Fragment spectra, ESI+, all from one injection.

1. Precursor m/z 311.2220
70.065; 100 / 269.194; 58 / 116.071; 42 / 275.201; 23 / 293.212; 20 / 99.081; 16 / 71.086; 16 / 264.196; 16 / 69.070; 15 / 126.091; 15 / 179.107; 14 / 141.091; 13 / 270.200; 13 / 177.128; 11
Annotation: Losses from the precursor: H2O to 293.212, 2 H2O to 275.201. Fragments with one fitting formula: 141.091 C8H13O2+, 99.081 C6H11O+, 71.086 C5H11+, 70.065 C4H8N+, 69.070 C5H9+. Retention time: 5.0 min.

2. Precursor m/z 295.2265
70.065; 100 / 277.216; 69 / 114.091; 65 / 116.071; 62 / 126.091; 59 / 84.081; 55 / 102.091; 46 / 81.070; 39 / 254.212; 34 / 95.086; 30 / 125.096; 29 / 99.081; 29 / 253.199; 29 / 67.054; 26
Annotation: Losses from the precursor: H2O to 277.216. Fragments with one fitting formula: 125.096 C8H13O+, 102.091 C5H12NO+, 99.081 C6H11O+, 95.086 C7H11+, 84.081 C5H10N+, 81.070 C6H9+, 70.065 C4H8N+, 67.054 C5H7+. Retention time: 5.3 min.

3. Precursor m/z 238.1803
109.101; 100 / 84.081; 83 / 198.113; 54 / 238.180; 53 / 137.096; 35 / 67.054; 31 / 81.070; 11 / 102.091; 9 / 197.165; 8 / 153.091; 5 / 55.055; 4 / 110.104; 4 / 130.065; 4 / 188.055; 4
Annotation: Ion C14H24NO2+, likely [M+H]+ of C14H23NO2; structure open. Confidence 0.80. Retention time: 4.7 min.
Peaks:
- m/z 55.055 C4H7+
- m/z 67.054 C5H7+
- m/z 81.070 C6H9+
- m/z 84.081 C5H10N+
- m/z 102.091 C5H12NO+
- m/z 109.101 C8H13+
- m/z 137.096 C9H13O+
- m/z 153.091 C9H13O2+ loss of C5H11N
- m/z 238.180 C14H24NO2+ precursor

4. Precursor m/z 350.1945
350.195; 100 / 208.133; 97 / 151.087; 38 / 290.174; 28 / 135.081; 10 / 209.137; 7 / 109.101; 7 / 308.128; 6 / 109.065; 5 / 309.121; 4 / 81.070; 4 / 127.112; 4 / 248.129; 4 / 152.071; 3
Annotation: Ion formula probably C17H29NNaO5+. This ion alone may not settle the call. Confidence 0.88. Retention time: 5.0 min.
Peaks:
- m/z 81.070 C6H9+
- m/z 109.065 C7H9O+
- m/z 109.101 C8H13+
- m/z 127.112 C8H15O+
- m/z 135.081 C9H11O+
- m/z 208.133 C12H18NO2+
- m/z 290.174 C15H25NNaO3+ loss of C2H4O2
- m/z 350.195 C17H29NNaO5+ precursor

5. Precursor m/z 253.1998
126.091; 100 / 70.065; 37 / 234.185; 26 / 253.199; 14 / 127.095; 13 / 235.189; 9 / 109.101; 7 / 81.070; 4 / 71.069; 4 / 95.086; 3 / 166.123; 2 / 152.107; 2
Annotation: Ion formula probably C15H26NO2+. What was isolated is the M+1 isotope of that ion. Confidence 0.75. Retention time: 4.9 min.

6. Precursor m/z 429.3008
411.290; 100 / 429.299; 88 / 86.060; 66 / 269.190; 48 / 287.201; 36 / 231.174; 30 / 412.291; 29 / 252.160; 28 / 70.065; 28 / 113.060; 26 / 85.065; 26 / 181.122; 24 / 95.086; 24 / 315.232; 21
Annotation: Losses from the precursor: H2O to 411.290. Fragments with one fitting formula: 113.060 C6H9O2+, 95.086 C7H11+, 86.060 C4H8NO+, 85.065 C5H9O+, 70.065 C4H8N+. Retention time: 5.1 min.

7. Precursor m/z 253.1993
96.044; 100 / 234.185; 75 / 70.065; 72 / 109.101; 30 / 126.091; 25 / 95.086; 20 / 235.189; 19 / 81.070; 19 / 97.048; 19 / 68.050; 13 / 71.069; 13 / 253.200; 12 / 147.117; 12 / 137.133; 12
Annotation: Composition C15H26NO2+; not identified further. What was isolated is the M+1 isotope of that ion. Confidence 0.98. Retention time: 5.5 min.

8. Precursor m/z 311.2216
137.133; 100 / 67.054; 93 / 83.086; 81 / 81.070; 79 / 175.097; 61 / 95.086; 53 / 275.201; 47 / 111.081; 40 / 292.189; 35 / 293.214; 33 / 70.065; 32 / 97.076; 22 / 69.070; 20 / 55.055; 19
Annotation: Losses from the precursor: 2 H2O to 275.201. Fragments with one fitting formula: 137.133 C10H17+, 111.081 C7H11O+, 97.076 C5H9N2+, 95.086 C7H11+, 83.086 C6H11+, 81.070 C6H9+, 70.065 C4H8N+, 69.070 C5H9+, 67.054 C5H7+, 55.055 C4H7+. Retention time: 4.6 min.

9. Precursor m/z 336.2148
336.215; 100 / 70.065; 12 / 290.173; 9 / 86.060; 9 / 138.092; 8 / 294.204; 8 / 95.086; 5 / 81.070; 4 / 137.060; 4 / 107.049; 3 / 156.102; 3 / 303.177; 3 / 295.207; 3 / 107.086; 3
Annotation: Losses from the precursor: C2H2O to 294.204, C2H6O to 290.173. Fragments with one fitting formula: 156.102 C8H14NO2+, 138.092 C8H12NO+, 107.086 C8H11+, 107.049 C7H7O+, 95.086 C7H11+, 86.060 C4H8NO+, 81.070 C6H9+, 70.065 C4H8N+. Retention time: 5.3 min.

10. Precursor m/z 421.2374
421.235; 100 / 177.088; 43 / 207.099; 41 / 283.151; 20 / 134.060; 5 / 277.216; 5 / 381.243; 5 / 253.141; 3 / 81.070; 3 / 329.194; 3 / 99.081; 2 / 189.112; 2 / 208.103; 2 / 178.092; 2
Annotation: Fragments with one fitting formula: 99.081 C6H11O+, 81.070 C6H9+. Retention time: 4.5 min.

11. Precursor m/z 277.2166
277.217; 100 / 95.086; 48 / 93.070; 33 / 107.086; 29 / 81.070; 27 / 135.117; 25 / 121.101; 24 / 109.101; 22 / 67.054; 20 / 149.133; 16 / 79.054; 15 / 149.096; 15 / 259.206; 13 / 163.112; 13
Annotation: Losses from the precursor: H2O to 259.206. Fragments with one fitting formula: 163.112 C11H15O+, 149.133 C11H17+, 149.096 C10H13O+, 135.117 C10H15+, 121.101 C9H13+, 109.101 C8H13+, 107.086 C8H11+, 95.086 C7H11+, 93.070 C7H9+, 81.070 C6H9+, 79.054 C6H7+, 67.054 C5H7+. Retention time: 4.5 min.

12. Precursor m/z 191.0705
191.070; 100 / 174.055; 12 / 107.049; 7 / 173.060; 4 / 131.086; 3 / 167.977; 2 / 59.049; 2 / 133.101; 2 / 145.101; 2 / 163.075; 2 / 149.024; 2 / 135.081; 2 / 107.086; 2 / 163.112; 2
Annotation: Losses from the precursor: H2O to 173.060, CO to 163.075, C3H6 to 149.024. Fragments with one fitting formula: 135.081 C9H11O+, 131.086 C10H11+, 107.049 C7H7O+, 59.049 C3H7O+. Retention time: 4.3 min.

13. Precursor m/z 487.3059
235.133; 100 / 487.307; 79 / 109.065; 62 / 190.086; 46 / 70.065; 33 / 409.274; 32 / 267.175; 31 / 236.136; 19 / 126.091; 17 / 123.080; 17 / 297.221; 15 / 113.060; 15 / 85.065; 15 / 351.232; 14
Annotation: Fragments with one fitting formula: 126.091 C7H12NO+, 123.080 C8H11O+, 113.060 C6H9O2+, 109.065 C7H9O+, 85.065 C5H9O+, 70.065 C4H8N+. Retention time: 5.7 min.

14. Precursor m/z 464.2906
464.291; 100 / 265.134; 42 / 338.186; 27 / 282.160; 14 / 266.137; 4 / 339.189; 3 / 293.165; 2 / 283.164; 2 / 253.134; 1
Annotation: Ion C28H38N3O3+, likely [M+H]+ of C28H37N3O3; structure open. Confidence 0.71. Retention time: 4.4 min.
Peaks:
- m/z 265.134 C17H17N2O+
- m/z 282.160 C17H20N3O+
- m/z 293.165 C19H21N2O+
- m/z 338.186 C20H24N3O2+
- m/z 464.291 C28H38N3O3+ precursor

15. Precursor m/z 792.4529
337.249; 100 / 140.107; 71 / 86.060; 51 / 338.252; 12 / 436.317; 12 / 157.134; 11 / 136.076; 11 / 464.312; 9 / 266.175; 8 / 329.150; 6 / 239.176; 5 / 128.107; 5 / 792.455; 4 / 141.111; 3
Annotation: Fragments with one fitting formula: 157.134 C8H17N2O+, 140.107 C8H14NO+, 136.076 C8H10NO+, 86.060 C4H8NO+. Retention time: 5.3 min.

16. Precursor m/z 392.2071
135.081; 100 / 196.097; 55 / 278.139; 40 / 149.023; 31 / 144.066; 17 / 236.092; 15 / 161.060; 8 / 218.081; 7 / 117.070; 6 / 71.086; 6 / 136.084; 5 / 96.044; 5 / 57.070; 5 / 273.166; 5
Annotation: Ion formula probably C21H30NO6+. Confidence 0.63. Retention time: 5.3 min.
Peaks:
- m/z 57.070 C4H9+
- m/z 71.086 C5H11+
- m/z 96.044 C5H6NO+
- m/z 117.070 C9H9+
- m/z 135.081 C9H11O+
- m/z 144.066 C6H10NO3+
- m/z 149.023 C8H5O3+
- m/z 161.060 C10H9O2+
- m/z 196.097 C10H14NO3+
- m/z 218.081 C12H12NO3+
- m/z 236.092 C12H14NO4+
- m/z 278.139 C15H20NO4+

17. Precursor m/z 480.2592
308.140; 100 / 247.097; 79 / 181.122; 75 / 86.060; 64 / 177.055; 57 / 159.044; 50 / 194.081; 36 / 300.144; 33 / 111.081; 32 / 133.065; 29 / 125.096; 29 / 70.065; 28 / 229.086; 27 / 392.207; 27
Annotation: Ion formula probably C25H38NO8+. Confidence 0.90. Retention time: 4.7 min.
Peaks:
- m/z 70.065 C4H8N+
- m/z 86.060 C4H8NO+
- m/z 111.081 C7H11O+
- m/z 125.096 C8H13O+
- m/z 133.065 C9H9O+
- m/z 159.044 C10H7O2+
- m/z 177.055 C10H9O3+
- m/z 181.122 C11H17O2+
- m/z 194.081 C10H12NO3+
- m/z 229.086 C14H13O3+
- m/z 247.097 C14H15O4+
- m/z 300.144 C14H22NO6+
- m/z 392.207 C21H30NO6+ loss of C4H8O2

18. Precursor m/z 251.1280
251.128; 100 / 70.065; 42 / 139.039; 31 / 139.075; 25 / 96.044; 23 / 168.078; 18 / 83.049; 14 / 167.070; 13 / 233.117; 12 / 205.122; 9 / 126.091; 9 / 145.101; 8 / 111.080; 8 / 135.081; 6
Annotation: Losses from the precursor: H2O to 233.117, CH2O2 to 205.122. Fragments with one fitting formula: 167.070 C9H11O3+, 145.101 C11H13+, 139.075 C8H11O2+, 139.039 C7H7O3+, 135.081 C9H11O+, 126.091 C7H12NO+, 111.080 C7H11O+, 83.049 C5H7O+, 70.065 C4H8N+. Retention time: 4.3 min.

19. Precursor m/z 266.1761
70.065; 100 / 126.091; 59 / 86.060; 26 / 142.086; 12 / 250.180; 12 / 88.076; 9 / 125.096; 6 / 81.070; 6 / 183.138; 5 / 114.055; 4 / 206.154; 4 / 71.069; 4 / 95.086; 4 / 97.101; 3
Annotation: Ion formula probably C15H24NO3+. Confidence 0.76. Retention time: 5.4 min.
Peaks:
- m/z 70.065 C4H8N+
- m/z 81.070 C6H9+
- m/z 86.060 C4H8NO+
- m/z 88.076 C4H10NO+
- m/z 114.055 C5H8NO2+
- m/z 125.096 C8H13O+
- m/z 126.091 C7H12NO+
- m/z 142.086 C7H12NO2+
- m/z 183.138 C11H19O2+ loss of C4H5NO
- m/z 206.154 C13H20NO+ loss of C2H4O2

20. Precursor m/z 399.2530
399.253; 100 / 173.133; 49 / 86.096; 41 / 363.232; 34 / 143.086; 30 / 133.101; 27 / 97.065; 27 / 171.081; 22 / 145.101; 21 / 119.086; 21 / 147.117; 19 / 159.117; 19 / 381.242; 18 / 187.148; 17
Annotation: Losses from the precursor: H2O to 381.242, 2 H2O to 363.232. Fragments with one fitting formula: 173.133 C13H17+, 159.117 C12H15+, 147.117 C11H15+, 145.101 C11H13+, 143.086 C11H11+, 133.101 C10H13+, 119.086 C9H11+, 97.065 C6H9O+, 86.096 C5H12N+. Retention time: 4.7 min.

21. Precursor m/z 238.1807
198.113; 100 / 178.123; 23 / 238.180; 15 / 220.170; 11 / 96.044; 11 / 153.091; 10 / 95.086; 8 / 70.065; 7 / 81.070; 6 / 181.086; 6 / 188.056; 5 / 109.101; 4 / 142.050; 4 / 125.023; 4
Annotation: Ion formula probably C14H24NO2+. A better scan would help confirm this. Much of the strong signal is not assigned to this ion. Retention time: 5.0 min.

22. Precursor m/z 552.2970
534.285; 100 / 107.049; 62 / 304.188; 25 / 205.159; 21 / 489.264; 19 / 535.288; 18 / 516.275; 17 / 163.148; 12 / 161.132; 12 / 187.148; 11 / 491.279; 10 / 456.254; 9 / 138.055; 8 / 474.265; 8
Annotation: Ion formula probably C32H42NO7+. This ion alone may not settle the call. Confidence 0.64. Retention time: 5.6 min.
Peaks:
- m/z 107.049 C7H7O+
- m/z 138.055 C7H8NO2+
- m/z 161.132 C12H17+
- m/z 163.148 C12H19+
- m/z 187.148 C14H19+
- m/z 205.159 C14H21O+
- m/z 456.254 C30H34NO3+ loss of C2H8O4
- m/z 474.265 C30H36NO4+ loss of C2H6O3
- m/z 489.264 C31H37O5+ loss of CH5NO2
- m/z 491.279 C31H39O5+ loss of CH3NO2
- m/z 516.275 C32H38NO5+ loss of 2 H2O
- m/z 534.285 C32H40NO6+ loss of H2O

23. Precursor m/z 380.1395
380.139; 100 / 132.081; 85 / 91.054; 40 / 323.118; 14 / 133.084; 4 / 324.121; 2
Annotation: [M+H]+ of C24H17N3O2, probably Benzomalvin B, CN1C(=O)c2ccccc2-n2c(nc3ccccc3c2=O)C1=Cc1ccccc1. Likely class: Pyrimidodiazepines. Confidence 0.73. Retention time: 5.2 min.
Possible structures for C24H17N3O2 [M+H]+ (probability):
- Benzomalvin B, CN1C(=O)c2ccccc2-n2c(nc3ccccc3c2=O)C1=Cc1ccccc1, p=0.73
- none of these, p=0.27
Peaks:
- m/z 91.054 C7H7+ benzyl/tropylium
- m/z 132.081 C9H10N+
- m/z 323.118 C22H15N2O+ loss of C2H3NO
- m/z 380.139 C24H18N3O2+ precursor

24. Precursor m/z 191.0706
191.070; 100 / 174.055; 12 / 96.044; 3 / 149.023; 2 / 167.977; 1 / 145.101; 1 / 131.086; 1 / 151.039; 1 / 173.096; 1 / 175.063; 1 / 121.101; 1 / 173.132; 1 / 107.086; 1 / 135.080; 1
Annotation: Probably not a sample metabolite as such: calcium adduct ion, CaC5H15N2O3+. Confidence 0.57. Retention time: 5.3 min.

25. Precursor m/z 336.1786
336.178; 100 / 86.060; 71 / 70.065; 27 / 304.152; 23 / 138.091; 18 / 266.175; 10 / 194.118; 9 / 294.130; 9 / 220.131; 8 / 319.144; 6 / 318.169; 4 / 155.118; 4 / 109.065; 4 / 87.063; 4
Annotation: Ion formula probably C16H27NNaO5+. This ion alone may not settle the call. Confidence 0.88. Retention time: 4.6 min.
Peaks:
- m/z 70.065 C4H8N+
- m/z 86.060 C4H8NO+
- m/z 109.065 C7H9O+
- m/z 138.091 C8H12NO+
- m/z 194.118 C11H16NO2+
- m/z 220.131 C11H19NNaO2+
- m/z 266.175 C15H24NO3+ loss of CH3NaO2
- m/z 304.152 C15H23NNaO4+ loss of CH4O
- m/z 318.169 C16H25NNaO4+ loss of H2O
- m/z 336.178 C16H27NNaO5+ precursor

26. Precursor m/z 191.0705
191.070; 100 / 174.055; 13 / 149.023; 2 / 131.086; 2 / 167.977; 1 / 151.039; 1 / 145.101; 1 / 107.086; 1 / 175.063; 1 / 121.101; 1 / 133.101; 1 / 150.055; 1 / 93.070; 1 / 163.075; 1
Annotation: Probably not a sample metabolite as such: calcium adduct ion, CaC5H15N2O3+. Confidence 0.57. Retention time: 4.9 min.

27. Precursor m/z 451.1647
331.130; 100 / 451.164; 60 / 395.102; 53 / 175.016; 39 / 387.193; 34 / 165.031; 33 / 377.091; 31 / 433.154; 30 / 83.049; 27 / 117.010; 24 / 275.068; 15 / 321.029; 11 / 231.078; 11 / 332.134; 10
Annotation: Ion formula probably C19H33O8P2+. Confidence 0.61. Retention time: 5.0 min.
Peaks:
- m/z 83.049 C5H7O+
- m/z 165.031 C5H10O4P+
- m/z 175.016 C6H8O4P+
- m/z 231.078 C10H16O4P+
- m/z 321.029 C11H15O7P2+
- m/z 377.091 C15H23O7P2+ loss of C4H10O
- m/z 395.102 C15H25O8P2+ loss of C4H8
- m/z 433.154 C19H31O7P2+ loss of H2O
- m/z 451.164 C19H33O8P2+ precursor

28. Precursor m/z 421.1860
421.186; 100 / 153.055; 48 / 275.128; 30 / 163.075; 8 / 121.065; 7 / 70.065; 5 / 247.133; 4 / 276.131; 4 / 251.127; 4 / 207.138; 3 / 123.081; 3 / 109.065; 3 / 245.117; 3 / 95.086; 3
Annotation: Losses from the precursor: C6H10O4 to 275.128. Fragments with one fitting formula: 153.055 C8H9O3+, 123.081 C8H11O+, 121.065 C8H9O+, 109.065 C7H9O+, 95.086 C7H11+, 70.065 C4H8N+. Retention time: 5.1 min.

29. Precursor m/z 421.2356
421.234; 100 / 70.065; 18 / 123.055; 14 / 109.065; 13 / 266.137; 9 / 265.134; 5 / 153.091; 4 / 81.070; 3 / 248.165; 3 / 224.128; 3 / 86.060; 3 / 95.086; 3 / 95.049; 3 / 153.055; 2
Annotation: Fragments with one fitting formula: 153.055 C8H9O3+, 123.055 C6H7N2O+, 109.065 C7H9O+, 95.086 C7H11+, 95.049 C6H7O+, 86.060 C4H8NO+, 81.070 C6H9+, 70.065 C4H8N+. Retention time: 4.9 min.

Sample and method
Study organism: Alternaria
Acquired on: Q Exactive
Study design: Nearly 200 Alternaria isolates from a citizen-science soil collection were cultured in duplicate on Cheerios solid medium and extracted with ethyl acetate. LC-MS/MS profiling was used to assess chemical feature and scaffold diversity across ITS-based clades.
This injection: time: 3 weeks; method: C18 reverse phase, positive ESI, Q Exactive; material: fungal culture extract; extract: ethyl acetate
Study: Chemical and Genetic Fungal Diversity
Keywords: LCMS, ALTERNARIA
